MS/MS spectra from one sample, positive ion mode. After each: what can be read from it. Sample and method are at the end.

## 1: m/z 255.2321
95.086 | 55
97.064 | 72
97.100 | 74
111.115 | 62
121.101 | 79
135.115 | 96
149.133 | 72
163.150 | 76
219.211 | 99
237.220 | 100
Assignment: Composition C16H31O2+; not identified further. This scan alone may not settle the call. Retention 5.2 min.

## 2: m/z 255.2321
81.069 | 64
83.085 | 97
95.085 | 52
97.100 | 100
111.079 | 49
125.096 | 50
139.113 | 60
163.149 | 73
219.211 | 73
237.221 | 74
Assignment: Composition C16H31O2+; not identified further. Retention 5.1 min.

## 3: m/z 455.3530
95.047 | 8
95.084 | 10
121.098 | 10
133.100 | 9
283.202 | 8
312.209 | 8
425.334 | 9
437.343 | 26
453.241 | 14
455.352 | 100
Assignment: Composition C30H47O3+; not identified further. This scan alone may not settle the call. Retention 4.7 min.

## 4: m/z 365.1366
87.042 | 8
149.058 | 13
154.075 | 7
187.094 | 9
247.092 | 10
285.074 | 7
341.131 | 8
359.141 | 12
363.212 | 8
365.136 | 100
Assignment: Ion formula probably C20H22NaO5+. This scan alone may not settle the call. Retention 4.9 min.

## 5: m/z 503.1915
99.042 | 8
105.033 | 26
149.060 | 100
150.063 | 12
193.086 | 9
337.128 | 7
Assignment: Ion formula probably C26H31O10+. This scan alone may not settle the call. (p = 0.74). Retention 4.9 min.
Peak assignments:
  337.128: C17H21O7+
  193.086: C11H13O3+
  149.060: C9H9O2+
  105.033: C7H5O+

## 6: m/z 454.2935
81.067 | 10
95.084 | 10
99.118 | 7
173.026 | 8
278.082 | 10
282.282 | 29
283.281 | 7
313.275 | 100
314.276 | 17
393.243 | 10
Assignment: Composition C21H45NO7P+; not identified further. Retention 5.1 min.

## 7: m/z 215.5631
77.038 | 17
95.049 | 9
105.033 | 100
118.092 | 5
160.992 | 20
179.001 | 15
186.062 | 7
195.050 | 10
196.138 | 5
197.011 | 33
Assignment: No annotation. Retention 4.8 min.

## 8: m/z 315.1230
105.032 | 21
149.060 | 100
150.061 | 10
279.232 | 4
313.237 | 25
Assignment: Likely Diethylene glycol dibenzoate, O=C(OCCOCCOC(=O)c1ccccc1)c1ccccc1 (C18H18O5, [M+H]+). This scan alone may not settle the call. (p = 0.80). Retention 5.2 min.
Ranked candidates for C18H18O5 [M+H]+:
  0.80 Diethylene glycol dibenzoate, O=C(OCCOCCOC(=O)c1ccccc1)c1ccccc1
  0.20 not listed
Peak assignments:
  149.060: C9H9O2+ (*CCOC(=O)c1ccccc1)

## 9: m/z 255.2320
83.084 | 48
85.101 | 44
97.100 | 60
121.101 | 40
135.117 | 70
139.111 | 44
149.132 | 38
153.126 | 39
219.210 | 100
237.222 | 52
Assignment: Composition C16H31O2+; not identified further. This scan alone may not settle the call. Retention 5.2 min.

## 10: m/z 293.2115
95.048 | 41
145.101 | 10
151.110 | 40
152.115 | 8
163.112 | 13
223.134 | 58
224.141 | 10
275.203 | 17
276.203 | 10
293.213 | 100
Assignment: Fragments with one fitting formula: 163.112 C11H15O+, 145.101 C11H13+. Retention 4.9 min.

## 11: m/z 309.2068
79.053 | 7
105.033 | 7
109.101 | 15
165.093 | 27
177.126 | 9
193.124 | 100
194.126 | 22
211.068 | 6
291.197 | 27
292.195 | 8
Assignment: Composition C18H29O4+; not identified further. This scan alone may not settle the call. Retention 5.1 min.

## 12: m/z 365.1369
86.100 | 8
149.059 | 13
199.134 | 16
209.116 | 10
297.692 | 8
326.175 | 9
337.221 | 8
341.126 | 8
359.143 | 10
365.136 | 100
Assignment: Ion formula probably C20H22NaO5+. This scan alone may not settle the call. Retention 4.9 min.

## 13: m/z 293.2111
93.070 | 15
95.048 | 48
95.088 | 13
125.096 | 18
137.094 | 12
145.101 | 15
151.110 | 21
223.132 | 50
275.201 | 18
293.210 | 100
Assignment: Composition C18H29O3+; not identified further. Retention 4.9 min.

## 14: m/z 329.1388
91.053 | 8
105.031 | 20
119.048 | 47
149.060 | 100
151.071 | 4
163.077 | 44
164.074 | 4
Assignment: Composition C19H21O5+; not identified further. This scan alone may not settle the call. Retention 5.1 min.

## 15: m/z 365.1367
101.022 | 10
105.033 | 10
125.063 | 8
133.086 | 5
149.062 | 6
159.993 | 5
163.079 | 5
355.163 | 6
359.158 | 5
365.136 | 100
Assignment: Ion formula probably C20H22NaO5+. This scan alone may not settle the call. Retention 4.9 min.

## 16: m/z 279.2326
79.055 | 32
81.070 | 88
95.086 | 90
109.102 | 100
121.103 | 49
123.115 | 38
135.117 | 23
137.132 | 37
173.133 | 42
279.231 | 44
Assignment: Composition C18H31O2+; not identified further. This scan alone may not settle the call. (p = 0.98). Retention 5.2 min.
Peak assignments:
  279.231: C18H31O2+ (precursor)
  137.132: C10H17+
  135.117: C10H15+
  109.102: C8H13+
  95.086: C7H11+
  81.070: C6H9+
  79.055: C6H7+

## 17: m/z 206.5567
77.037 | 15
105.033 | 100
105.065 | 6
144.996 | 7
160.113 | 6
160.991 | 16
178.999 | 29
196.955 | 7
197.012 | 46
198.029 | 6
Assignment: Unassigned. Retention 4.8 min.

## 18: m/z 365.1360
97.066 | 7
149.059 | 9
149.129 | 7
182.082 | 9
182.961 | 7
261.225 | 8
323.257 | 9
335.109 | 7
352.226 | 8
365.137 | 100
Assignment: Ion formula probably C20H22NaO5+. Retention 4.9 min.

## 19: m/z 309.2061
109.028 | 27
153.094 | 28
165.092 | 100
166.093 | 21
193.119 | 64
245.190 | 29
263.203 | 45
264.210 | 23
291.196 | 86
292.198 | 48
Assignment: Ion formula probably C18H29O4+. Retention 5.1 min.

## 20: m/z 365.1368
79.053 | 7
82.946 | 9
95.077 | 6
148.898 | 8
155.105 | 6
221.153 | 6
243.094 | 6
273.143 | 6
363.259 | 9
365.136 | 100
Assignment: Ion formula probably C20H22NaO5+. This scan alone may not settle the call. Retention 5.0 min.

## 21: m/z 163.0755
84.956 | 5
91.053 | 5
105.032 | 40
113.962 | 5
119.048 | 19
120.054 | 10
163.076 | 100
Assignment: Composition C10H11O2+; not identified further. This scan alone may not settle the call. Retention 5.1 min.

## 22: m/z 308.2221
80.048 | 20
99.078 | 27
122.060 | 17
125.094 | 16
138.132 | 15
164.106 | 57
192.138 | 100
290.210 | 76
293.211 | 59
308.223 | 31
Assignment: Likely formula C18H29NO3 ([M+H]+, ion C18H30NO3+). Retention 5.0 min.

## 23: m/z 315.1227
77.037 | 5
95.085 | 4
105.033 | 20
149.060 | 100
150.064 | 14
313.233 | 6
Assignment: Likely Diethylene glycol dibenzoate, O=C(OCCOCCOC(=O)c1ccccc1)c1ccccc1 (C18H18O5, [M+H]+). This scan alone may not settle the call. (p = 0.80). Retention 5.2 min.
Ranked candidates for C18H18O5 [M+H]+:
  0.80 Diethylene glycol dibenzoate, O=C(OCCOCCOC(=O)c1ccccc1)c1ccccc1
  0.20 not listed
Peak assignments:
  149.060: C9H9O2+ (*CCOC(=O)c1ccccc1)
  105.033: C7H5O+ benzoyl
  95.085: C7H11+

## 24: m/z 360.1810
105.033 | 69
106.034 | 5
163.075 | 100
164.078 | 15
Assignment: Likely Di(propylene glycol) dibenzoate, CC(COCC(C)OC(=O)c1ccccc1)OC(=O)c1ccccc1 or a close isomer (C20H22O5, [M+NH4]+). Likely class: Benzene and substituted derivatives. (p = 0.83). Retention 5.3 min.
Ranked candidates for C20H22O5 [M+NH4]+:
  0.31 Di(propylene glycol) dibenzoate, CC(COCC(C)OC(=O)c1ccccc1)OC(=O)c1ccccc1
  0.14 2-(2-benzoyloxypropoxy)propyl benzoate, CC(COC(=O)c1ccccc1)OCC(C)OC(=O)c1ccccc1
  0.06 2-(1-benzoyloxypropan-2-yloxy)propyl benzoate, CC(COC(=O)c1ccccc1)OC(C)COC(=O)c1ccccc1
  0.04 3-(3-benzoyloxypropoxy)propyl benzoate, O=C(OCCCOCCCOC(=O)c1ccccc1)c1ccccc1
  0.45 not listed
Peak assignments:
  163.075: C10H11O2+
  105.033: C7H5O+

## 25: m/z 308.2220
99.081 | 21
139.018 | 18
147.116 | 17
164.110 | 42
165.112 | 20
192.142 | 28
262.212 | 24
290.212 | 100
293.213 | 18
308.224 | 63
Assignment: Losses from the precursor: H2O to 290.212. Fragments with one fitting formula: 147.116 C11H15+, 99.081 C6H11O+. Retention 5.0 min.

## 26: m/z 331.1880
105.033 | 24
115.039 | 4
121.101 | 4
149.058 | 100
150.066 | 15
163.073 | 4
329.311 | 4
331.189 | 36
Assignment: Ion formula probably C18H28NaO4+. This scan alone may not settle the call. (p = 0.81). Retention 5.1 min.
Peak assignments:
  331.189: C18H28NaO4+ (precursor)
  163.073: C8H12NaO2+
  149.058: C9H9O2+
  121.101: C9H13+
  115.039: C5H7O3+
  105.033: C7H5O+

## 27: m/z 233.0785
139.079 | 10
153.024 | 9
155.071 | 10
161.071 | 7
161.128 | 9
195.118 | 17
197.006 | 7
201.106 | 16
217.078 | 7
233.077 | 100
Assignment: Ion formula probably C11H14NaO4+. This scan alone may not settle the call. Retention 4.9 min.

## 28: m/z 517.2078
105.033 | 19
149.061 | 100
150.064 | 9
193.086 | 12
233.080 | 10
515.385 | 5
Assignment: Ion formula probably C27H33O10+. This scan alone may not settle the call. Retention 5.2 min.

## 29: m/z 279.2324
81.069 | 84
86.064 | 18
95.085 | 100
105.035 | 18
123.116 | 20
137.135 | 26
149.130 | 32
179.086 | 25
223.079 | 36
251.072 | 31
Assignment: Composition C18H31O2+; not identified further. Much of the strong signal is not assigned to this ion. Retention 5.2 min.

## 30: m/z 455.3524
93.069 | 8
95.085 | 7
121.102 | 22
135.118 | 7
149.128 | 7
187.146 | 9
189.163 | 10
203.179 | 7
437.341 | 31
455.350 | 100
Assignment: Losses from the precursor: H2O to 437.341. Fragments with one fitting formula: 149.128 C6H17N2O2+, 95.085 C7H11+. Retention 4.6 min.

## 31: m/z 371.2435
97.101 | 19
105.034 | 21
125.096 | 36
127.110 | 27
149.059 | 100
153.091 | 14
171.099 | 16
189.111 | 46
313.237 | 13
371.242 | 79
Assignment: Ion formula probably C20H35O6+. This scan alone may not settle the call. (p = 0.80). Retention 4.8 min.
Peak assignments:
  371.242: C20H35O6+ (precursor)
  313.237: C18H33O4+ loss of C2H2O2
  189.111: C9H17O4+
  153.091: C9H13O2+
  149.059: C9H9O2+
  125.096: C8H13O+
  105.034: C7H5O+
  97.101: C7H13+

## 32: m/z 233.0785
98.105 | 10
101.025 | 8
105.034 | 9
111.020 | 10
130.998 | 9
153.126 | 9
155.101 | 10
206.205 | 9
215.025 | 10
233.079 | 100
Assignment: Ion formula probably C11H14NaO4+. This scan alone may not settle the call. Retention 5.0 min.

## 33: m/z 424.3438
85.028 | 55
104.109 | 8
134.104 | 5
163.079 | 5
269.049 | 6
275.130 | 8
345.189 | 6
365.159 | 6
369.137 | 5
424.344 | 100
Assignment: Ion formula probably C25H46NO4+. This scan alone may not settle the call. (p = 0.84). Retention 5.2 min.
Peak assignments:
  424.344: C25H46NO4+ (precursor)
  85.028: C4H5O2+

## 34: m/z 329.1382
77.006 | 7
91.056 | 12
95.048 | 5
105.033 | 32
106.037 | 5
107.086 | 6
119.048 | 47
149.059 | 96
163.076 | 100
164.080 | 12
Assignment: Likely formula C19H20O5 ([M+H]+, ion C19H21O5+). This scan alone may not settle the call. (p = 0.77). Retention 5.1 min.
Peak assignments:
  163.076: C10H11O2+
  149.059: C9H9O2+
  119.048: C8H7O+
  107.086: C8H11+
  105.033: C7H5O+

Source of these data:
Species: Homo sapiens
Acquired on: maXis
This injection: extract: 90% EtOH; treatment: antibiotic use within <1 month; clinical group: vaginal birth; material: stool
Title: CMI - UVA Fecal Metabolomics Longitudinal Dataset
